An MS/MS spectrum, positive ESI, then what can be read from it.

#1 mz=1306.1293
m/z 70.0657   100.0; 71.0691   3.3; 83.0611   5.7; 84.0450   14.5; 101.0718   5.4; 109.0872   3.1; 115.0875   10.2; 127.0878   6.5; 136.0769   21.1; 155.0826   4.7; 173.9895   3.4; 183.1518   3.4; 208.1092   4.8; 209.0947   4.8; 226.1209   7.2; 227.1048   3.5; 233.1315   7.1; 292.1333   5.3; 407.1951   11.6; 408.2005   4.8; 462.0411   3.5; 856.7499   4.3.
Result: Low-mass fragments fit 136.0769 C8H10NO+, 127.0878 C6H11N2O+, 115.0875 C5H11N2O+, 101.0718 C4H9N2O+, 84.0450 C4H6NO+, 83.0611 C4H7N2+, 70.0657 C4H8N+. Possible markers: 136.0769 (tyrosine immonium), 70.0657 (proline immonium). RT 4.4 min.

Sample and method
Species: Homo sapiens
MS platform: Q Exactive
Treatment: before Trikafta
Clinical group: cystic fibrosis
Title: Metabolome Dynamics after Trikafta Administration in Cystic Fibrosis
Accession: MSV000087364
